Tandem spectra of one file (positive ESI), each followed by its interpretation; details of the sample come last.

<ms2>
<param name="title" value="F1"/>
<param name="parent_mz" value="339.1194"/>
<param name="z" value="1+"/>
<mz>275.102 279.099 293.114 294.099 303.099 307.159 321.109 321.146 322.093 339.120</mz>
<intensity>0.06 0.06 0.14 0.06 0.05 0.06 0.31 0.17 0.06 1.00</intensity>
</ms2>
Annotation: Precursor loses 2 H2O to 303.099, CH3NO to 294.099, CH2O2 to 293.114, CH2O2 + H2O to 275.102. RT 1.4 min.

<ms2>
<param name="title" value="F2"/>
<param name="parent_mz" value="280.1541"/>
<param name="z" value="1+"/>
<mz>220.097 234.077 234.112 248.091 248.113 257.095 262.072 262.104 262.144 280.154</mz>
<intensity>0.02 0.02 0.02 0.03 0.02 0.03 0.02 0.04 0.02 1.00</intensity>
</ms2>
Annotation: Best ion formula, uncertain: C15H22NO4+. RT 1.4 min.

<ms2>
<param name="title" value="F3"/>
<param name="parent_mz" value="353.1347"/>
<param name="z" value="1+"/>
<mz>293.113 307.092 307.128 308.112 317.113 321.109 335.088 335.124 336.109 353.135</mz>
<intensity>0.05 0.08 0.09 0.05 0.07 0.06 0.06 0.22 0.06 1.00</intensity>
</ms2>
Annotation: Precursor loses H2O to 335.124, 2 H2O to 317.113, CH2O2 to 307.128, C2H6O to 307.092. RT 1.4 min.

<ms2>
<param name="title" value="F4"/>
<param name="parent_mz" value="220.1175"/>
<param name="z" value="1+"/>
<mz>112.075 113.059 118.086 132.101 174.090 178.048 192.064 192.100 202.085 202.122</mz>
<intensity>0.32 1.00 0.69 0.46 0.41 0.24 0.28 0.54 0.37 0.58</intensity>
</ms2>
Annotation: Composition C9H18NO5+; not identified further. This scan alone may not settle the call. RT 1.4 min.

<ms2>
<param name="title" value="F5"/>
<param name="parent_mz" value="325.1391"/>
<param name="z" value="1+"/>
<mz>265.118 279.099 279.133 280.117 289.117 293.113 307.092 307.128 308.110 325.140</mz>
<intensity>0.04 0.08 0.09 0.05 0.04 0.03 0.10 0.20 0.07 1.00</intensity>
<assignment>"" "" "C14H19N2O4+ (CH2O2 lost)" "C14H18NO5+ (CH3NO lost)" "C15H17N2O4+ (2 H2O lost)" "C14H17N2O5+ (CH4O lost)" "" "C15H19N2O5+ (H2O lost)" "C15H18NO6+ (NH3 lost)" "C15H21N2O6+ (precursor)"</assignment>
</ms2>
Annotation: C15H21N2O6+; most likely C15H20N2O6 as [M+H]+. No structure assigned. Confidence 0.78. RT 1.5 min.

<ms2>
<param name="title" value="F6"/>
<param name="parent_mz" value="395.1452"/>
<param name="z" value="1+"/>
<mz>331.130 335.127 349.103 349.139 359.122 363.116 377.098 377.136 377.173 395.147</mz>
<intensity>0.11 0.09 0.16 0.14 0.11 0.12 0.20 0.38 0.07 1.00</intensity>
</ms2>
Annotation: Reads as metal adduct ion. Confidence 0.67. RT 1.5 min.

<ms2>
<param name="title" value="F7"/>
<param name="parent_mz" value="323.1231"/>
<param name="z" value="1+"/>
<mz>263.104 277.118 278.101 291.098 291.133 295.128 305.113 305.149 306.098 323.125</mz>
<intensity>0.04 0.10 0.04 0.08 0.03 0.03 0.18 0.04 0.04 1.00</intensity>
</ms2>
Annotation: Precursor loses CO to 295.128, CH3NO to 278.101, CH2O2 to 277.118. RT 1.5 min.

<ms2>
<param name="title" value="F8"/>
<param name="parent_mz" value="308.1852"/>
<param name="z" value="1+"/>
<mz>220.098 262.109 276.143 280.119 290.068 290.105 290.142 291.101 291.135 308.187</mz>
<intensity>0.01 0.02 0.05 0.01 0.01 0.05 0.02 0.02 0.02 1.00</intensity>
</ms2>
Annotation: Reads as calcium adduct ion (CaC12H29N4ONa+). Confidence 0.60. RT 1.6 min.

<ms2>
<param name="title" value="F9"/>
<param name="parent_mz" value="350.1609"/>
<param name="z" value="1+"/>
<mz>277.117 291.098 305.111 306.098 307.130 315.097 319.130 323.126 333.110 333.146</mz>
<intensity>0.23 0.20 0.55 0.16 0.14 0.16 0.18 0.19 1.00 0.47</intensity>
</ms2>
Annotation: Reads as metal adduct ion. Confidence 0.85. RT 1.6 min.

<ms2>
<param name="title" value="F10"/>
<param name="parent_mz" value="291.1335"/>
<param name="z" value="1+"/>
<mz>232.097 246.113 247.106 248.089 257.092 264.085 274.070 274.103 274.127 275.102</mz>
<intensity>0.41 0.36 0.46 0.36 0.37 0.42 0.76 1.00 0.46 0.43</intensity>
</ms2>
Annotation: Best ion formula, uncertain: C15H19N2O4+. Some main peaks are unassigned, so the spectrum may be mixed. RT 1.6 min.

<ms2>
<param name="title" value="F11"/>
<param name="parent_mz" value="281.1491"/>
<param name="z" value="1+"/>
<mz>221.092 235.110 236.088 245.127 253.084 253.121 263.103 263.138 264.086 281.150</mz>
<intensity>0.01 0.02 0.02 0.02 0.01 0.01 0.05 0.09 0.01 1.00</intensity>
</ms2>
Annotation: Precursor loses H2O to 263.138, 2 H2O to 245.127. RT 1.6 min.

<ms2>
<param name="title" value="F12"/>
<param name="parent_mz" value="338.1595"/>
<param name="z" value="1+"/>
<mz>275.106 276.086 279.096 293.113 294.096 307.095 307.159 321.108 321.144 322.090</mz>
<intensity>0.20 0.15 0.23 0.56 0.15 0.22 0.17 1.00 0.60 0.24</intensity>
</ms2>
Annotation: Reads as metal adduct ion. Confidence 0.75. RT 1.6 min.

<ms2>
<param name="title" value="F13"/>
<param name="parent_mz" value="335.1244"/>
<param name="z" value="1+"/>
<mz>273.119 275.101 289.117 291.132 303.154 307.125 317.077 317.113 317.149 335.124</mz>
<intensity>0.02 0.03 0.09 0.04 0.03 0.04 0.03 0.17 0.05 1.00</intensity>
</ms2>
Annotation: Candidate ion formulas, none certain: C16H19N2O6+ (60% of fragment height). Precursor loses H2O to 317.113, CH2O2 to 289.117. RT 1.6 min.

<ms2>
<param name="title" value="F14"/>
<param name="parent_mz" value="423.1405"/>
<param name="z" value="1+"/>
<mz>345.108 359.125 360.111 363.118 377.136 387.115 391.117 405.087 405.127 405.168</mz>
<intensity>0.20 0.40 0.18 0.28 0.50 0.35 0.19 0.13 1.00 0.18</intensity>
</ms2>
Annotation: Precursor loses C2H4O2 to 363.118. RT 1.7 min.

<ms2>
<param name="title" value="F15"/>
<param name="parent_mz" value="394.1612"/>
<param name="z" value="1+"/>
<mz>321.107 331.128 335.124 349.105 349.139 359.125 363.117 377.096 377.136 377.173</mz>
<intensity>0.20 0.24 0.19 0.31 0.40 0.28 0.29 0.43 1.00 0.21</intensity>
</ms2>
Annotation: Precursor loses CH5N to 363.117, H2O + NH3 to 359.125, CH3NO to 349.139. RT 1.7 min.

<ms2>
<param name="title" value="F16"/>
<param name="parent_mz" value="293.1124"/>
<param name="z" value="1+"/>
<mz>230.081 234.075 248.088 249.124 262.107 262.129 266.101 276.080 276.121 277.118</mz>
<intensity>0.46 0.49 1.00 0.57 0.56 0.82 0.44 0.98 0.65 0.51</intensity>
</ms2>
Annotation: Best ion formula, uncertain: C14H17N2O5+. RT 1.8 min.

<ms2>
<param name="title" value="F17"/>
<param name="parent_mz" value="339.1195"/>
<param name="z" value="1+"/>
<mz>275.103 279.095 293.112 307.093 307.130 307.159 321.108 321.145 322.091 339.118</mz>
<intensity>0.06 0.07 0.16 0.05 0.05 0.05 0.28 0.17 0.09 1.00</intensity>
<assignment>"" "C13H15N2O5+ (C2H4O2 lost)" "C14H17N2O5+ (CH2O2 lost)" "" "" "" "C15H17N2O6+ (H2O lost)" "" "C15H16NO7+ (NH3 lost)" "C15H19N2O7+ (precursor)"</assignment>
</ms2>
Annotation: Best ion formula, uncertain: C15H19N2O7+. This scan alone may not settle the call. Confidence 0.78. RT 1.8 min.

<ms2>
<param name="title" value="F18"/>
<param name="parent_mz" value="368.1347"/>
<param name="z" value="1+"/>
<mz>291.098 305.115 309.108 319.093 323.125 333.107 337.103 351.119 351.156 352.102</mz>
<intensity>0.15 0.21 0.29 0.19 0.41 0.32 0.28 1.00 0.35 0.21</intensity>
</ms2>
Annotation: Reads as metal adduct ion. Confidence 0.70. RT 1.8 min.

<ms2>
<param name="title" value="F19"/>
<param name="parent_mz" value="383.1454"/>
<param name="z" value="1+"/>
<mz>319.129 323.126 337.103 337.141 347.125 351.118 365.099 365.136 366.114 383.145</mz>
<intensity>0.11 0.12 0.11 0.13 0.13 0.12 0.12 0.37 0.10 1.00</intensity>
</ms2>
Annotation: Precursor loses CH4O to 351.118, C2H6O to 337.103, CH2O2 + H2O to 319.129. RT 1.8 min.

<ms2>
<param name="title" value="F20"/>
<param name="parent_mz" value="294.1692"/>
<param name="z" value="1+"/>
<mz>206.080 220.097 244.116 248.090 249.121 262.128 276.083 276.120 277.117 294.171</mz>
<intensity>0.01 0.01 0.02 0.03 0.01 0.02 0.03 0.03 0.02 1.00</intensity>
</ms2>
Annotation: Reads as metal adduct ion. This scan alone may not settle the call. Confidence 0.70. RT 1.8 min.

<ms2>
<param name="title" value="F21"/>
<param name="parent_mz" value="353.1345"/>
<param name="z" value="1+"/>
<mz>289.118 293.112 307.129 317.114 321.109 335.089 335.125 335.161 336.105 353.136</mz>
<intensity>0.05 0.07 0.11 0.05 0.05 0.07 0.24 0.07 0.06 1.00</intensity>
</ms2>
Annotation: Precursor loses CH4O to 321.109, CH2O2 to 307.129, C2H4O2 to 293.112, CH2O2 + H2O to 289.118. RT 1.9 min.

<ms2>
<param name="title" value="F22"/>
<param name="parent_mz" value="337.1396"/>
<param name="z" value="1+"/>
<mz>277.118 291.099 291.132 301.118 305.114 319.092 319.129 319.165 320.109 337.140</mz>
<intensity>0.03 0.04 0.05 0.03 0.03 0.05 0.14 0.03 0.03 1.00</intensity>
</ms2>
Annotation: Precursor loses H2O to 319.129, CH4O to 305.114, 2 H2O to 301.118, CH2O2 to 291.132. RT 1.9 min.

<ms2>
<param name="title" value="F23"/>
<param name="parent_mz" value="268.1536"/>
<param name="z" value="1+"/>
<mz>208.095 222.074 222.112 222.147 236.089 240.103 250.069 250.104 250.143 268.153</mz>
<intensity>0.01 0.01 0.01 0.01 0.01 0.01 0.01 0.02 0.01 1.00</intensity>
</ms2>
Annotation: Best ion formula, uncertain: C14H22NO4+. This scan alone may not settle the call. RT 1.9 min.

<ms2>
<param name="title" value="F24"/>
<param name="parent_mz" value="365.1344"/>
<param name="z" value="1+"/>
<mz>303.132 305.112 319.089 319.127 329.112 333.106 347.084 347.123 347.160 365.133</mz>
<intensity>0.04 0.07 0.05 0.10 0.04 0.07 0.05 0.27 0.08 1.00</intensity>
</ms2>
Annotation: Candidate ion formulas, none certain: C17H21N2O7+ (56% of fragment height); C15H23ClN4NaO3+ (72% of fragment height); C18H25N2O2S2+ (69% of fragment height). Top candidate: [M+H]+ of C17H20N2O7. If C17H21N2O7+: peaks explained: 347.123 C17H19N2O6+, 333.106 C16H17N2O6+, 329.112 C17H17N2O5+, 319.127 C16H19N2O5+, 305.112 C15H17N2O5+, 303.132 C16H19N2O4+. Precursor loses H2O to 347.123, CH4O to 333.106, CH2O2 to 319.127, C2H4O2 to 305.112. RT 1.9 min.

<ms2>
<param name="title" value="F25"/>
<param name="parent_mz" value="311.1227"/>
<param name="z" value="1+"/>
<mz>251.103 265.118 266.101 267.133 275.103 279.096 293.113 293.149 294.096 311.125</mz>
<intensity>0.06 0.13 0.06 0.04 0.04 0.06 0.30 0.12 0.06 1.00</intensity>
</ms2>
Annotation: Precursor loses NH3 to 294.096, CH4O to 279.096, CO2 to 267.133, CH3NO to 266.101. RT 1.9 min.

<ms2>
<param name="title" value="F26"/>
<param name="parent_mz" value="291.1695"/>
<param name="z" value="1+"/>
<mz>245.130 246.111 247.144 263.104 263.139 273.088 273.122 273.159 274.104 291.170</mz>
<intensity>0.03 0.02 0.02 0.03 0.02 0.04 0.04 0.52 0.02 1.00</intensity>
<assignment>"" "C14H16NO3+ (C2H7N lost)" "C14H19N2O2+ (C2H4O lost)" "" "C14H19N2O3+ (C2H4 lost)" "" "" "C16H21N2O2+ (H2O lost)" "" "C16H23N2O3+ (precursor)"</assignment>
</ms2>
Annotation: Best ion formula, uncertain: C16H23N2O3+. This spectrum alone may not be enough to confirm it. Confidence 0.73. RT 1.9 min.

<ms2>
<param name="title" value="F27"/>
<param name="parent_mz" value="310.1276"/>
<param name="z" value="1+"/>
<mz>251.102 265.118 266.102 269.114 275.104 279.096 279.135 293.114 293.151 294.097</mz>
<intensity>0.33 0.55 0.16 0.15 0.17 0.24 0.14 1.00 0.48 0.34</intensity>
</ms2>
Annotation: Best ion formula, uncertain: C15H20NO6+. This scan alone may not settle the call. Some main peaks are unassigned, so the spectrum may be mixed. RT 2.0 min.

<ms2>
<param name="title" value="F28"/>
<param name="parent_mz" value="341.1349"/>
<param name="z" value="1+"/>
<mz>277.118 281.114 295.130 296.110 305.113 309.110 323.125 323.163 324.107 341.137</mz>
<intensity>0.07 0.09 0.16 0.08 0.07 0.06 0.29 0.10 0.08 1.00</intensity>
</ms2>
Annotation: Precursor loses NH3 to 324.107, 2 H2O to 305.113, C2H4O2 to 281.114, CH2O2 + H2O to 277.118. RT 2.0 min.

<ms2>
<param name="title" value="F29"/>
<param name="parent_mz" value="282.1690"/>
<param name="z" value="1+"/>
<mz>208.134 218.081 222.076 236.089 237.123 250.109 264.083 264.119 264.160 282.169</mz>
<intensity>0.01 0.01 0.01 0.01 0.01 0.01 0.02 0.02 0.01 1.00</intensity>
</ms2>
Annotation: Best ion formula, uncertain: C15H24NO4+. This scan alone may not settle the call. RT 2.0 min.

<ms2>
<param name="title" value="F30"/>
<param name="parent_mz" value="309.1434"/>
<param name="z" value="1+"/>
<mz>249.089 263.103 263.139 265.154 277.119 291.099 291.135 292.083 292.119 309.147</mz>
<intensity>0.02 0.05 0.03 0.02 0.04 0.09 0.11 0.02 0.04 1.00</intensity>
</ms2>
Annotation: Precursor loses CO2 to 265.154. RT 2.0 min.

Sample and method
Source given for the study: environmental samples
Acquired on: Q Exactive
Material: deep seawater dissolved organic matter
Setting: Eastern Tropical North Pacific, deep water (>500 m)
Title: Refractory Dissolved Organic Matter Project - Lab
Accession: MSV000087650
